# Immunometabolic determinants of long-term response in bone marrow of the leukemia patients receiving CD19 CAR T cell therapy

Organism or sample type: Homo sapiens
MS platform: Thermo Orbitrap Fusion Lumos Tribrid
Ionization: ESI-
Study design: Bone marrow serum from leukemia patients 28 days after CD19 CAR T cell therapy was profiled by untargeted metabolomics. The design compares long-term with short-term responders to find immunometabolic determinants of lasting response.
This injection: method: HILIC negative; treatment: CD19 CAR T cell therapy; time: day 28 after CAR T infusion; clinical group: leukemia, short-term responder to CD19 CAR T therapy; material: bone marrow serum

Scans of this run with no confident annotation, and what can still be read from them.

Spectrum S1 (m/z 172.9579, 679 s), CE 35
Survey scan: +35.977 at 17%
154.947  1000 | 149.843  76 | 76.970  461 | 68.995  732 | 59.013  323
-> Reads as inorganic or metal-containing ion. This scan alone may not settle the call.

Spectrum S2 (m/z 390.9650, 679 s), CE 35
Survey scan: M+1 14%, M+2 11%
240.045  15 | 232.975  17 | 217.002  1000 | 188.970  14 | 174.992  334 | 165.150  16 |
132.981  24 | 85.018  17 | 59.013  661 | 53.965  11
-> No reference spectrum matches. Ranked ion formulas (unconfirmed): C12H6Cl2FN4O6- (85% of fragment height). Low-mass fragments fit 59.013 C2H3O2-.

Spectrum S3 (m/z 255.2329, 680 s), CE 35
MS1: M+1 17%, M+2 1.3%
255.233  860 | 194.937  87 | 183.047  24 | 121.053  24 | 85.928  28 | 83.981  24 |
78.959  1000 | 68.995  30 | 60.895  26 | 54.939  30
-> Best ion formula, uncertain: C16H31O2-. Some main peaks are unassigned, so the spectrum may be mixed.

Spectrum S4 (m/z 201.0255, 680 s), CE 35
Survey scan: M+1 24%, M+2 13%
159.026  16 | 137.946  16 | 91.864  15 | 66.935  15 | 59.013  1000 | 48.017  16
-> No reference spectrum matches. No formula scored well.

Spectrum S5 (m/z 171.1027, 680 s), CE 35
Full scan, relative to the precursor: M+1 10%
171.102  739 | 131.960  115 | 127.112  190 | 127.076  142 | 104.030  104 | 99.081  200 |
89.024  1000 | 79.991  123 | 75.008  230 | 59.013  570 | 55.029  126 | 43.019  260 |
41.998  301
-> [M-H]- of C9H16O3, probably 3-Hexenyl lactate, CCC=CCCOC(=O)C(C)O.
Assigned peaks: 171.102 C9H15O3- (precursor); 127.112 C8H15O- (CO2 lost); 127.076 C7H11O2- (C2H4O lost); 99.081 C6H11O- (C3H4O2 lost); 89.024 C3H5O3- (C6H10 lost); 75.008 C2H3O3- (C7H12 lost); 59.013 C2H3O2- acetate or sugar cross-ring ion; 43.019 C2H3O-
Possible structures for C9H16O3 [M-H]- (probability): 3-Hexenyl lactate, CCC=CCCOC(=O)C(C)O (0.70); not listed (0.30)

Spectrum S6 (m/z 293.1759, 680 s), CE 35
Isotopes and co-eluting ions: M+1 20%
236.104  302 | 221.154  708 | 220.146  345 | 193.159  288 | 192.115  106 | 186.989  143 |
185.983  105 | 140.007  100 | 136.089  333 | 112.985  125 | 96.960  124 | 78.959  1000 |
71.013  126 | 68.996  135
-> Likely formula C17H26O4 ([M-H]-, ion C17H25O4-).
Assigned peaks: 236.104 C13H16O4-•; 221.154 C14H21O2- (C3H4O2 lost); 220.146 C14H20O2-•; 193.159 C13H21O-; 192.115 C12H16O2-•; 136.089 C9H12O-•; 71.013 C3H3O2-
Possible structures for C17H26O4 [M-H]- (probability): CC(C)(C)C1=CC(O)(CCC(=O)O)C=C(C(C)(C)C)C1=O (0.27); 2-(3,5-ditert-butyl-4-hydroxyphenoxy)propanoic acid, CC(Oc1cc(C(C)(C)C)c(O)c(C(C)(C)C)c1)C(=O)O (0.03); not listed (0.70)

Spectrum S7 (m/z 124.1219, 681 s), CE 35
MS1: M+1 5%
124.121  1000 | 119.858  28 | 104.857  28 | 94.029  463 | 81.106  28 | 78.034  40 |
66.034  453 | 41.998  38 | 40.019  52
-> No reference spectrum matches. No formula scored well.

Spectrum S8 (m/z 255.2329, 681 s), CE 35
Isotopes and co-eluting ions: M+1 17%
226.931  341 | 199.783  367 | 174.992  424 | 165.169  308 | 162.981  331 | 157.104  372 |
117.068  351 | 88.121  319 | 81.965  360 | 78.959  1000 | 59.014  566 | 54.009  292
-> Best ion formula, uncertain: C16H31O2-. Some main peaks are unassigned, so the spectrum may be mixed.

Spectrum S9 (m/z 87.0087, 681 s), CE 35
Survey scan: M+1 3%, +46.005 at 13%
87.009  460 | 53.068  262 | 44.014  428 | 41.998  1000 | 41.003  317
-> Composition C3H3O3-; not identified further. Some main peaks are unassigned, so the spectrum may be mixed.

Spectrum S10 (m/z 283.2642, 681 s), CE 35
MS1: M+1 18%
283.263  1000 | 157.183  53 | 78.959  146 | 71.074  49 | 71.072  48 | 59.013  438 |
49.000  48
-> Likely formula C18H36O2 ([M-H]-, ion C18H35O2-).
Assigned peaks: 283.263 C18H35O2- (precursor); 59.013 C2H3O2-
Possible structures for C18H36O2 [M-H]- (probability): Palmityl acetate, CCCCCCCCCCCCCCCCOC(C)=O (0.32); not listed (0.68)

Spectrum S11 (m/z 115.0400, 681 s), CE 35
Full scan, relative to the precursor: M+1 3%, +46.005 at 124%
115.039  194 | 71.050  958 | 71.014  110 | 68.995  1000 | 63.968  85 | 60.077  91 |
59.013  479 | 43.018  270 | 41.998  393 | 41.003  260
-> Composition C5H7O3-; not identified further.
Assigned peaks: 115.039 C5H7O3- (precursor); 71.050 C4H7O- (CO2 lost); 71.014 C3H3O2- (C2H4O lost); 59.013 C2H3O2- (C3H4O lost); 43.018 C2H3O- (C3H4O2 lost); 41.003 C2HO- (C3H6O2 lost)

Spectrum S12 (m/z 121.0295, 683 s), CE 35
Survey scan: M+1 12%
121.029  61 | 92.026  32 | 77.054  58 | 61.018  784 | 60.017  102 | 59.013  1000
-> Likely formula C7H6O2 ([M-H]-, ion C7H5O2-).

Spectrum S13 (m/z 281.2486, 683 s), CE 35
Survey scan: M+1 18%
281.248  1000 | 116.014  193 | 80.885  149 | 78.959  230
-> Composition C18H33O2-; not identified further.

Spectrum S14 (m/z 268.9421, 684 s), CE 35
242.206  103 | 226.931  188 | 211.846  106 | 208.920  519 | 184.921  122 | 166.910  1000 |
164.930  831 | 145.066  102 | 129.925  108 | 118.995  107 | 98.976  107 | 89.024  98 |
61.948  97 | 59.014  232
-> Reads as inorganic or metal-containing ion.

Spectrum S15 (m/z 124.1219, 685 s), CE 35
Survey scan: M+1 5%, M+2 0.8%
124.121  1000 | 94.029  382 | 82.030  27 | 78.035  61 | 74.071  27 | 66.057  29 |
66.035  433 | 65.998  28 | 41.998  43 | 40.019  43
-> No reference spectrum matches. No formula scored well.

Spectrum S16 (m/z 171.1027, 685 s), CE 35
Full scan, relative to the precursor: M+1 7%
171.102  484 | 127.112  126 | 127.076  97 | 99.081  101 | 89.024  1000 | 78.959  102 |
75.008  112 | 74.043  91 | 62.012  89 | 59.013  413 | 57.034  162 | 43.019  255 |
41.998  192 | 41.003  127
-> [M-H]- of C9H16O3, probably 3-Hexenyl lactate, CCC=CCCOC(=O)C(C)O.
Assigned peaks: 171.102 C9H15O3- (precursor); 127.112 C8H15O- (CO2 lost); 127.076 C7H11O2- (C2H4O lost); 99.081 C6H11O- (C3H4O2 lost); 89.024 C3H5O3- (C6H10 lost); 75.008 C2H3O3- (C7H12 lost); 59.013 C2H3O2- acetate or sugar cross-ring ion; 57.034 C3H5O-; 43.019 C2H3O-; 41.003 C2HO-
Possible structures for C9H16O3 [M-H]- (probability): 3-Hexenyl lactate, CCC=CCCOC(=O)C(C)O (0.71); not listed (0.29)

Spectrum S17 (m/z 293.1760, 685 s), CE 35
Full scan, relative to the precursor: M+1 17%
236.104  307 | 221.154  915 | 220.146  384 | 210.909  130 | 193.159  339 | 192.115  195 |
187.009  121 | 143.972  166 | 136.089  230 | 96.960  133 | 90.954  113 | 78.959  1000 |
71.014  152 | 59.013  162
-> Likely formula C17H26O4 ([M-H]-, ion C17H25O4-).
Assigned peaks: 236.104 C13H16O4-•; 221.154 C14H21O2- (C3H4O2 lost); 220.146 C14H20O2-•; 193.159 C13H21O-; 192.115 C12H16O2-•; 136.089 C9H12O-•; 71.014 C3H3O2-; 59.013 C2H3O2-
Possible structures for C17H26O4 [M-H]- (probability): CC(C)(C)C1=CC(O)(CCC(=O)O)C=C(C(C)(C)C)C1=O (0.27); 2-(3,5-ditert-butyl-4-hydroxyphenoxy)propanoic acid, CC(Oc1cc(C(C)(C)C)c(O)c(C(C)(C)C)c1)C(=O)O (0.03); not listed (0.70)

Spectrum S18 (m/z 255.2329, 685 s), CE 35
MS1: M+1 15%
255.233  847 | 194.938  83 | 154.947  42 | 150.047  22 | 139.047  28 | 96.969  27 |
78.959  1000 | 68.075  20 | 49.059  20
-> Best ion formula, uncertain: C16H31O2-. Some main peaks are unassigned, so the spectrum may be mixed.

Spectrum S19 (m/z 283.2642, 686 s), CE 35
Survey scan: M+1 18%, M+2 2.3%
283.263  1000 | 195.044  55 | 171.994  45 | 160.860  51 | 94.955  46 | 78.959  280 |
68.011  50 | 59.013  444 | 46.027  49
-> Likely formula C18H36O2 ([M-H]-, ion C18H35O2-).

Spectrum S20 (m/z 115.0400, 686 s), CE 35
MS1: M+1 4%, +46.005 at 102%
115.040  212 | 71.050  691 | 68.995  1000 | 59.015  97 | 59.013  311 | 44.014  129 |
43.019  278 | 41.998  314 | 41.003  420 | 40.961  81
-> Composition C5H7O3-; not identified further.
Assigned peaks: 115.040 C5H7O3- (precursor); 71.050 C4H7O- (CO2 lost); 59.013 C2H3O2- (C3H4O lost); 43.019 C2H3O- (C3H4O2 lost); 41.003 C2HO- (C3H6O2 lost)

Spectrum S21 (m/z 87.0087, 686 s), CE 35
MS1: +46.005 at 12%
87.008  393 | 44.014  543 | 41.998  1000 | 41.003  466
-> Composition C3H3O3-; not identified further. Some main peaks are unassigned, so the spectrum may be mixed.

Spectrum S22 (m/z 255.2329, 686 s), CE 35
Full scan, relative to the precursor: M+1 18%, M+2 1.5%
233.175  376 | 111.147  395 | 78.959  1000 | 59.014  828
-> Composition C16H31O2-; not identified further. Some main peaks are unassigned, so the spectrum may be mixed.

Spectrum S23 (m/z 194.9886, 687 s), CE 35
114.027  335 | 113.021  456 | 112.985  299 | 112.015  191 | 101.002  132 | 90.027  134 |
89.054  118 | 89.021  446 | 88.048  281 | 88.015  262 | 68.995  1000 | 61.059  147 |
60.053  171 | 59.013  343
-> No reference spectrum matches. No formula scored well. The spectrum may be mixed.

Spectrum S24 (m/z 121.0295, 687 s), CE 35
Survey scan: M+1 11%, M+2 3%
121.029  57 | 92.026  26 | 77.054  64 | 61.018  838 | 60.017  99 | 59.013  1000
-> Likely formula C7H6O2 ([M-H]-, ion C7H5O2-).

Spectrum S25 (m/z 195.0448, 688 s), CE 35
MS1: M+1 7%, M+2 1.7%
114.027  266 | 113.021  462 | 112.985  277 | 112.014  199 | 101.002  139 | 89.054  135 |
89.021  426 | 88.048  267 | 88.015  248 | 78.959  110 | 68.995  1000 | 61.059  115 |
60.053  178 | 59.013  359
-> Best ion formula, uncertain: C13H7O2-. May be an in-source fragment. Some main peaks are unassigned, so the spectrum may be mixed.

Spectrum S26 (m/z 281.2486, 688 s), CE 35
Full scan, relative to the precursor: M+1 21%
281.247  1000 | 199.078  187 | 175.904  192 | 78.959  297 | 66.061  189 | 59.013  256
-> Composition C18H33O2-; not identified further. This scan alone may not settle the call.

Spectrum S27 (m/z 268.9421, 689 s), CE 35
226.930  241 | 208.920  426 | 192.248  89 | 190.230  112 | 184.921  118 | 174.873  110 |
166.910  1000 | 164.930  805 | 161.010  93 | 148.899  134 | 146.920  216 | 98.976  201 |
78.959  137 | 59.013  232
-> Reads as inorganic or metal-containing ion.

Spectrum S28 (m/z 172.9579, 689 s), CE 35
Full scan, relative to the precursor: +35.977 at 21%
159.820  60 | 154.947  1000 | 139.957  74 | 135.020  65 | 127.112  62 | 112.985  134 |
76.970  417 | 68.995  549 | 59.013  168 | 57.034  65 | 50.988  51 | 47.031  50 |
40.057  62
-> Reads as inorganic or metal-containing ion.

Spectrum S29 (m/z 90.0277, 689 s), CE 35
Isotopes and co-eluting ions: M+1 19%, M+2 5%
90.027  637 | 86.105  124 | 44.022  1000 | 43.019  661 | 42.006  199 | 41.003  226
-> Composition C3H5O3-; not identified further. The selected precursor is its M+1 isotope peak.
